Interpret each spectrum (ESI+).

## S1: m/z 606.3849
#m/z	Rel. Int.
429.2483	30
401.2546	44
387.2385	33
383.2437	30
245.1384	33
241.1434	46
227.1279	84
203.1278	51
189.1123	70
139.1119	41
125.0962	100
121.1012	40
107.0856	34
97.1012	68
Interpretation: Best ion formula, uncertain: C30H56NO11+. Observed at 3.9 min.
Assigned peaks: 429.2483: C22H37O8+; 401.2546: C21H37O7+; 387.2385: C20H35O7+; 383.2437: C21H35O6+; 245.1384: C12H21O5+; 241.1434: C13H21O4+; 227.1279: C12H19O4+; 203.1278: C10H19O4+; 189.1123: C9H17O4+; 139.1119: C9H15O+; 125.0962: C8H13O+; 121.1012: C9H13+; 107.0856: C8H11+; 97.1012: C7H13+

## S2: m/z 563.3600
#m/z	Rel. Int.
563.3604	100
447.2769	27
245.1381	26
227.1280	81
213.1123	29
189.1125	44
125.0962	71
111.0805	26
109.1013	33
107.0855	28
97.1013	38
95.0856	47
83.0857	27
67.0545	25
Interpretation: Small ions: 125.0962 C8H13O+, 111.0805 C7H11O+, 109.1013 C8H13+, 107.0855 C8H11+, 97.1013 C7H13+, 95.0856 C7H11+, 83.0857 C6H11+, 67.0545 C5H7+. Ranked ion formulas (unconfirmed): C32H51O8+, score 0.25. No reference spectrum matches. Observed at 3.9 min.

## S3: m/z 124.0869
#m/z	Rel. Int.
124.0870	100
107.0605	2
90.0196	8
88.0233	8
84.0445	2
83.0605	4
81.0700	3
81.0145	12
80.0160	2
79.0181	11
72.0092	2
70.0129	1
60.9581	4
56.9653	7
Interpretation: Best ion formula, uncertain: C6H10N3+. Observed at 3.9 min.

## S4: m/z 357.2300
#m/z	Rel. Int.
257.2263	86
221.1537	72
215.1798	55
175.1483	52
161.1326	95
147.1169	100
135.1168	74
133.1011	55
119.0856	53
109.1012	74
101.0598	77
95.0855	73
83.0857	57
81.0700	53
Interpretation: Small ions: 161.1326 C12H17+, 147.1169 C11H15+, 135.1168 C10H15+, 133.1011 C10H13+, 119.0856 C9H11+, 109.1012 C8H13+, 101.0598 C5H9O2+, 95.0855 C7H11+, 83.0857 C6H11+, 81.0700 C6H9+. Formula: undetermined. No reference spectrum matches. Observed at 3.9 min.

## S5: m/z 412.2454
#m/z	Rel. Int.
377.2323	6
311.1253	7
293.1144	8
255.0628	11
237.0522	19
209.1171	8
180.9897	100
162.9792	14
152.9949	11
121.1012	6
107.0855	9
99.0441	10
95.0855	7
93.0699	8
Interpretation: C18H39NO7P+; most likely C18H35O7P as [M+NH4]+. No structure assigned. Confidence 0.74. Observed at 3.8 min.
Assigned peaks: 311.1253: C12H24O7P+; 255.0628: C8H16O7P+; 209.1171: C12H17O3+; 180.9897: C4H6O6P+; 162.9792: C4H4O5P+; 152.9949: C3H6O5P+; 121.1012: C9H13+; 107.0855: C8H11+; 99.0441: C5H7O2+; 95.0855: C7H11+; 93.0699: C7H9+

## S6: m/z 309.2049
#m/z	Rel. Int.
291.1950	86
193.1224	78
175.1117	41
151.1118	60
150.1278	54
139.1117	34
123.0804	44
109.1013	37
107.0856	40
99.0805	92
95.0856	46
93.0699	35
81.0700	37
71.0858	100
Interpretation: A weak lead: FA 18:4;O2, C18H28O4, [M+H]+. Confidence 0.66. Observed at 3.9 min.
Assigned peaks: 291.1950: C18H27O3+; 193.1224: C12H17O2+; 175.1117: C12H15O+; 151.1118: C10H15O+; 139.1117: C9H15O+; 123.0804: C8H11O+; 109.1013: C8H13+; 107.0856: C8H11+; 99.0805: C6H11O+; 95.0856: C7H11+; 93.0699: C7H9+; 81.0700: C6H9+; 71.0858: C5H11+

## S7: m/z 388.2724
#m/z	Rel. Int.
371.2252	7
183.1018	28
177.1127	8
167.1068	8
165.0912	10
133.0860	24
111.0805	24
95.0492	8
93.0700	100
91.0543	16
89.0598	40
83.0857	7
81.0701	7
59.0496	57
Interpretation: Small ions: 133.0860 C6H13O3+, 111.0805 C7H11O+, 95.0492 C6H7O+, 93.0700 C7H9+, 91.0543 C7H7+, 89.0598 C4H9O2+, 83.0857 C6H11+, 81.0701 C6H9+, 59.0496 C3H7O+. Possible markers: 133.0860 (polyethylene glycol unit), 91.0543 (benzyl or tropylium), 89.0598 (polyethylene glycol unit). Formula: undetermined. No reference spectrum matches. Observed at 3.9 min.

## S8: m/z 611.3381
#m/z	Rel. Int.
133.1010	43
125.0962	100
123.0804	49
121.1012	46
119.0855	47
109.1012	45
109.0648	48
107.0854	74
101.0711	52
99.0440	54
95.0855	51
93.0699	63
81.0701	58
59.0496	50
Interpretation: Best ion formula, uncertain: C30H52NaO11+. Observed at 3.9 min.
Assigned peaks: 133.1010: C10H13+; 125.0962: C8H13O+; 123.0804: C8H11O+; 121.1012: C9H13+; 119.0855: C9H11+; 109.1012: C8H13+; 109.0648: C7H9O+; 107.0854: C8H11+; 99.0440: C5H7O2+; 95.0855: C7H11+; 93.0699: C7H9+; 81.0701: C6H9+; 59.0496: C3H7O+

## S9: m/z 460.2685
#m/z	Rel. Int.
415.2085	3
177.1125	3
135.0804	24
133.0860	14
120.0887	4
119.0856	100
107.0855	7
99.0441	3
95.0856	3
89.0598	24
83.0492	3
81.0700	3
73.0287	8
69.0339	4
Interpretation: Ranked ion formulas (unconfirmed): C26H38NO6+, score 0.69. Under C26H38NO6+: peaks explained: 135.0804 C9H11O+, 119.0856 C9H11+, 107.0855 C8H11+, 73.0287 C3H5O2+. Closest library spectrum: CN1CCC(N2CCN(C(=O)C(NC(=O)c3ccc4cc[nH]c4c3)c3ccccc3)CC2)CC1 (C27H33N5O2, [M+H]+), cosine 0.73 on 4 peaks; too weak to name it. Observed at 3.9 min.

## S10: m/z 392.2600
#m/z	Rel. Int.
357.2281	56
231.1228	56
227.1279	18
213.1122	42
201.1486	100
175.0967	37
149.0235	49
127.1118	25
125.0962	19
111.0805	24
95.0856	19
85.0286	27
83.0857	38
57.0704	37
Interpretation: Small ions: 127.1118 C8H15O+, 125.0962 C8H13O+, 111.0805 C7H11O+, 95.0856 C7H11+, 85.0286 C4H5O2+, 83.0857 C6H11+, 57.0704 C4H9+. Formula: undetermined. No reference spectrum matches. Observed at 3.9 min.

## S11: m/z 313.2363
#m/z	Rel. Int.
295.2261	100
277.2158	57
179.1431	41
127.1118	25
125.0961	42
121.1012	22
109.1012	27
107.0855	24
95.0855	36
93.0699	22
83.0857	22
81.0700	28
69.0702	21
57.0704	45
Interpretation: A weak lead: FA 18:2;O2, C18H32O4, [M+H]+. Confidence 0.55. Observed at 3.9 min.
Assigned peaks: 295.2261: C18H31O3+; 277.2158: C18H29O2+; 179.1431: C12H19O+; 127.1118: C8H15O+; 125.0961: C8H13O+; 121.1012: C9H13+; 109.1012: C8H13+; 107.0855: C8H11+; 95.0855: C7H11+; 93.0699: C7H9+; 83.0857: C6H11+; 81.0700: C6H9+; 69.0702: C5H9+; 57.0704: C4H9+

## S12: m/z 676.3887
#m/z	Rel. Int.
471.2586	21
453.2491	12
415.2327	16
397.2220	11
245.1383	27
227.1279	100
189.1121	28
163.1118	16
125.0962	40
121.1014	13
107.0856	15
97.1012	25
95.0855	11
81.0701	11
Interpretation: Small ions: 125.0962 C8H13O+, 121.1014 C9H13+, 107.0856 C8H11+, 97.1012 C7H13+, 95.0855 C7H11+, 81.0701 C6H9+. Ranked ion formulas (unconfirmed): C33H58NO13+, score 0.47. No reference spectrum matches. Observed at 3.8 min.

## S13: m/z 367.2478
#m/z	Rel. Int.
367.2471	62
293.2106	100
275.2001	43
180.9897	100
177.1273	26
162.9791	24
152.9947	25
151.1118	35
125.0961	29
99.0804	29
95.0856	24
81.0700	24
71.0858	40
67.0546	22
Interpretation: C21H35O5+; most likely C21H34O5 as [M+H]+. No structure assigned. Confidence 0.74. Observed at 3.9 min.
Assigned peaks: 367.2471: precursor; 293.2106: C18H29O3+; 275.2001: C18H27O2+; 177.1273: C12H17O+; 151.1118: C10H15O+; 125.0961: C8H13O+; 99.0804: C6H11O+; 95.0856: C7H11+; 81.0700: C6H9+; 71.0858: C5H11+; 67.0546: C5H7+

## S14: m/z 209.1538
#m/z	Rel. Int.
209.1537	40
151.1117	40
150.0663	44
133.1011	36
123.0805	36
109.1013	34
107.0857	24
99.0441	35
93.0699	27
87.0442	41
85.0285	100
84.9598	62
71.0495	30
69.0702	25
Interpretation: C13H21O2+; most likely C13H20O2 as [M+H]+. No structure assigned. Confidence 0.84. Observed at 3.9 min.
Assigned peaks: 209.1537: precursor; 151.1117: C10H15O+; 133.1011: C10H13+; 123.0805: C8H11O+; 109.1013: C8H13+; 107.0857: C8H11+; 99.0441: C5H7O2+; 93.0699: C7H9+; 87.0442: C4H7O2+; 85.0285: C4H5O2+; 71.0495: C4H7O+; 69.0702: C5H9+

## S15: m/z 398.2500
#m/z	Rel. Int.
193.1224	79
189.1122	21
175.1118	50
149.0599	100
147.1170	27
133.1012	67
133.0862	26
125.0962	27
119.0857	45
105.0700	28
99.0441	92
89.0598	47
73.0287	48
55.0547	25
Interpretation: Small ions: 147.1170 C11H15+, 133.1012 C10H13+, 133.0862 C6H13O3+, 125.0962 C8H13O+, 119.0857 C9H11+, 105.0700 C8H9+, 99.0441 C5H7O2+, 89.0598 C4H9O2+, 73.0287 C3H5O2+, 55.0547 C4H7+. Possible markers: 133.0862 (polyethylene glycol unit), 89.0598 (polyethylene glycol unit). Formula: undetermined. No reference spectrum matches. Observed at 3.8 min.

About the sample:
Source given for the study: environmental samples
Acquired on: Q Exactive
Study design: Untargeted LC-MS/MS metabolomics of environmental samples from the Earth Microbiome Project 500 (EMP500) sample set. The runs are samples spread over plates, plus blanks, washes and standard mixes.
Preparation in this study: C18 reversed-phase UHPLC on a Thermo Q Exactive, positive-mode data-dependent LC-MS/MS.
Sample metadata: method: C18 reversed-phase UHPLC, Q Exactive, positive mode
Study: EMP 500 Metabolomics
Keywords: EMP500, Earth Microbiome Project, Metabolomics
